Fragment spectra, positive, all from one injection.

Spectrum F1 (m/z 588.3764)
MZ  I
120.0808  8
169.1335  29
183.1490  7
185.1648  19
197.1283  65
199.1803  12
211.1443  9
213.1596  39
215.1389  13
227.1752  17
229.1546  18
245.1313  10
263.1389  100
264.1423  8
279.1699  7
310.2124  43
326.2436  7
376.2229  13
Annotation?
Ion formula probably C31H50N5O6+. Estimated probability 0.59. It comes off at 4.1 min.
Peak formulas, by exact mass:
  120.0808 C8H10N+
  169.1335 C9H17N2O+
  183.1490 C10H19N2O+
  185.1648 C10H21N2O+
  197.1283 C10H17N2O2+
  199.1803 C11H23N2O+
  211.1443 C11H19N2O2+
  213.1596 C11H21N2O2+
  215.1389 C10H19N2O3+
  227.1752 C12H23N2O2+
  229.1546 C11H21N2O3+
  245.1313 C19H17+
  263.1389 C14H19N2O3+
  279.1699 C15H23N2O3+
  310.2124 C16H28N3O3+
  326.2436 C17H32N3O3+
  376.2229 C20H30N3O4+

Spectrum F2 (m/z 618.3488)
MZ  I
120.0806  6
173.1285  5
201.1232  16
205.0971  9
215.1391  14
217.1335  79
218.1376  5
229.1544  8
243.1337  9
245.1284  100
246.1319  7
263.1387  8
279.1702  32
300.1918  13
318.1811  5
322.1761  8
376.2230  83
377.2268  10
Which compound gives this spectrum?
Ion formula probably C31H48N5O8+. Estimated probability 0.67. It comes off at 4.1 min.
Peak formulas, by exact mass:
  120.0806 C8H10N+
  173.1285 C8H17N2O2+
  201.1232 C9H17N2O3+
  205.0971 C11H13N2O2+
  215.1391 C10H19N2O3+
  217.1335 C13H17N2O+
  229.1544 C11H21N2O3+
  243.1337 C11H19N2O4+
  245.1284 C14H17N2O2+
  263.1387 C14H19N2O3+
  279.1702 C15H23N2O3+
  300.1918 C14H26N3O4+
  318.1811 C17H24N3O3+
  322.1761 C16H24N3O4+
  376.2230 C20H30N3O4+

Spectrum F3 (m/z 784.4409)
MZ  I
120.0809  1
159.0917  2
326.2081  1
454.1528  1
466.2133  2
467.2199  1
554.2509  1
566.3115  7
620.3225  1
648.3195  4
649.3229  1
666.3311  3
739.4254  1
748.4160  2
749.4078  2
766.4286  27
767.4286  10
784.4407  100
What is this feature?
Mass differences fit H2O to 766.4286. Fragments with one fitting formula: 159.0917 C10H11N2+. No confident formula. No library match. It comes off at 4.2 min.

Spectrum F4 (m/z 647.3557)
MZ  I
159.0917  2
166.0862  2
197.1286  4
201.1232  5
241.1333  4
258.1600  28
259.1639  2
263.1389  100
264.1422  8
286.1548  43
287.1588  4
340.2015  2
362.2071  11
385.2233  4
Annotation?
Ion formula probably C35H47N6O6+. Estimated probability 0.57. It comes off at 4.3 min.
Peak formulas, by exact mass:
  197.1286 C10H17N2O2+
  201.1232 C9H17N2O3+
  258.1600 C15H20N3O+
  263.1389 C14H19N2O3+
  286.1548 C16H20N3O2+
  362.2071 C19H28N3O4+

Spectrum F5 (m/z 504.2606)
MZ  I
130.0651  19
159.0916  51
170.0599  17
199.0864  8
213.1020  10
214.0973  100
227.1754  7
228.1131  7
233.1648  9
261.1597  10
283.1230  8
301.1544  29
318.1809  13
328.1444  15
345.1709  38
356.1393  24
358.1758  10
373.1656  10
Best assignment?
Tentatively CC(C)CC(NC(=O)C(Cc1c[nH]c2ccccc12)NC(=O)C(N)Cc1c[nH]c2ccccc12)C(=O)O or a related isomer (C28H33N5O4, [M+H]+). Class: Polypeptides. Estimated probability 0.52. It comes off at 4.3 min.
Peak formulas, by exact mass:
  130.0651 C9H8N+
  159.0916 C10H11N2+
  170.0599 C11H8NO+
  199.0864 C12H11N2O+
  213.1020 C13H13N2O+
  214.0973 C12H12N3O+
  227.1754 C12H23N2O2+
  228.1131 C13H14N3O+
  233.1648 C14H21N2O+
  261.1597 C15H21N2O2+
  283.1230 C20H15N2+
  301.1544 C17H21N2O3+
  318.1809 C17H24N3O3+ (loss of C11H10N2O)
  328.1444 C21H18N3O+ (loss of C7H16N2O3)
  345.1709 C21H21N4O+ (loss of C7H13NO3)
  356.1393 C22H18N3O2+ (loss of C6H16N2O2)
  358.1758 C19H24N3O4+ (loss of C9H10N2)
  373.1656 C22H21N4O2+ (loss of C6H13NO2)
Structure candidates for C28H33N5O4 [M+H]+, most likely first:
  CC(C)CC(NC(=O)C(Cc1c[nH]c2ccccc12)NC(=O)C(N)Cc1c[nH]c2ccccc12)C(=O)O (0.32)
  CCC(C)C(NC(=O)C(Cc1c[nH]c2ccccc12)NC(=O)C(N)Cc1c[nH]c2ccccc12)C(=O)O (0.15)
  other (0.53)

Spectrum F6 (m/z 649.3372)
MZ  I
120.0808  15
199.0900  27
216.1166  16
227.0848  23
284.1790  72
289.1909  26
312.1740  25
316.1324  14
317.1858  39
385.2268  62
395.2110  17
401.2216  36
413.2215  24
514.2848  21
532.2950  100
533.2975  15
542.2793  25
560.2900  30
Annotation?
Fragments with one fitting formula: 120.0808 C8H10N+. No confident formula. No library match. It comes off at 4.3 min.

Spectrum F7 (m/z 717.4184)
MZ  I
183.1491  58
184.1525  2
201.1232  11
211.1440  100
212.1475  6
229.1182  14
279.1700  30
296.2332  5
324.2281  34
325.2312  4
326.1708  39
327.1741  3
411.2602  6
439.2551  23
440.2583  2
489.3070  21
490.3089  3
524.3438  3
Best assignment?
Ion formula probably C36H57N6O9+. Estimated probability 0.54. It comes off at 4.3 min.
Peak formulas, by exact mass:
  183.1491 C10H19N2O+
  201.1232 C9H17N2O3+
  211.1440 C11H19N2O2+
  229.1182 C10H17N2O4+
  279.1700 C15H23N2O3+
  296.2332 C16H30N3O2+
  324.2281 C17H30N3O3+
  326.1708 C15H24N3O5+
  439.2551 C21H35N4O6+

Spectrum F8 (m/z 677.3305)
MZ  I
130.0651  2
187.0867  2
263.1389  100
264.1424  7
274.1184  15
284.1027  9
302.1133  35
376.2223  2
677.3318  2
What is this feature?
Ion formula probably C32H49N6O8S+. A better scan would help confirm this. Estimated probability 0.67. It comes off at 4.4 min.
Peak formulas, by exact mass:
  263.1389 C14H19N2O3+
  677.3318 C32H49N6O8S+ precursor

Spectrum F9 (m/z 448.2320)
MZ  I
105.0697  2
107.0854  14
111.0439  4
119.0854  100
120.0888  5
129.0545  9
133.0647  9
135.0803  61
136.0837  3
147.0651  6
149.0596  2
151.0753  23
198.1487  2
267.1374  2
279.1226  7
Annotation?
C24H34NO7+; most likely C24H30O7 as [M+NH4]+. No structure assigned. Estimated probability 0.76. It comes off at 4.9 min.
Peak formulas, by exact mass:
  107.0854 C8H11+
  111.0439 C6H7O2+
  119.0854 C9H11+
  129.0545 C6H9O3+
  133.0647 C9H9O+
  135.0803 C9H11O+
  147.0651 C6H11O4+
  151.0753 C9H11O2+
  279.1226 C15H19O5+ (loss of C9H15NO2)

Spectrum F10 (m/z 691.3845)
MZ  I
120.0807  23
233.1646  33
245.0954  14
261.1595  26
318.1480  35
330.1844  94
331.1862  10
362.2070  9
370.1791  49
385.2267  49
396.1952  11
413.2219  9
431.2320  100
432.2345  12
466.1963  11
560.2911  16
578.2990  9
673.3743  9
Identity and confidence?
Fragments with one fitting formula: 120.0807 C8H10N+. Ranked ion formulas (unconfirmed): C42H51N4O5+ (score 0.31, explains 93%); C33H59N2O11S+ (score 0.24, explains 100%). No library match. It comes off at 4.9 min.

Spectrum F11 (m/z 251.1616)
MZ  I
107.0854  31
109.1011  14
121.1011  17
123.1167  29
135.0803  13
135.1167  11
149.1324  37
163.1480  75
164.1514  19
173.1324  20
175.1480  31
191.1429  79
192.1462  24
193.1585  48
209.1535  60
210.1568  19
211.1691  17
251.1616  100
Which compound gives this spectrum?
Fragments with one fitting formula: 123.1167 C9H15+, 109.1011 C8H13+. No confident formula. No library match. It comes off at 4.9 min.

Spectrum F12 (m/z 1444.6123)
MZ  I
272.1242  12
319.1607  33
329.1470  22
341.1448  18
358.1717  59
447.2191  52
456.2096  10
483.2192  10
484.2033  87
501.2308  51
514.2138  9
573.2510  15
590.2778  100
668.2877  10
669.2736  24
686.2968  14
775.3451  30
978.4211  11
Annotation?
No confident formula. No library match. It comes off at 5.1 min.

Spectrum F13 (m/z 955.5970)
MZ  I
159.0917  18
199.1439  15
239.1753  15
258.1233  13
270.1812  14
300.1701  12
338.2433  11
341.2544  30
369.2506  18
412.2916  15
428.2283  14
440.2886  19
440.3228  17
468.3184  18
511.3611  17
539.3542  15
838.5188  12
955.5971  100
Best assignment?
Fragments with one fitting formula: 159.0917 C10H11N2+. No confident formula. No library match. It comes off at 5.5 min.

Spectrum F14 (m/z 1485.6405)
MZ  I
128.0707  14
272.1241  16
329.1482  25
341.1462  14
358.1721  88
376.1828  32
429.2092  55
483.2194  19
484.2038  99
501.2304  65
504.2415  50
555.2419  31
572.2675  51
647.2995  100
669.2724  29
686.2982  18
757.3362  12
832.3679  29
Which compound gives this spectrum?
Fragments with one fitting formula: 128.0707 C6H10NO2+. No confident formula. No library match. It comes off at 5.8 min.

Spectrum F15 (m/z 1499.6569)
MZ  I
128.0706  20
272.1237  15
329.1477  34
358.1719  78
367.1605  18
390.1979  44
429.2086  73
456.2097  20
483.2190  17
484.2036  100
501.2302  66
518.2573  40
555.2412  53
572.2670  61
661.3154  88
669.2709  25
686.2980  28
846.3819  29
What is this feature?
No confident formula. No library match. It comes off at 5.9 min.

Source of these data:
Source: Streptomyces sp.
Mass spectrometer: Q Exactive
Preparation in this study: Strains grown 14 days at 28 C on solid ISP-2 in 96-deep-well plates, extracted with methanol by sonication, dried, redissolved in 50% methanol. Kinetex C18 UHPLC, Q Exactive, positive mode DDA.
This injection: medium: ISP-2 agar; time: 14 days; extract: methanol; method: C18 reversed phase, positive mode DDA, Q Exactive; material: culture extract
Dataset: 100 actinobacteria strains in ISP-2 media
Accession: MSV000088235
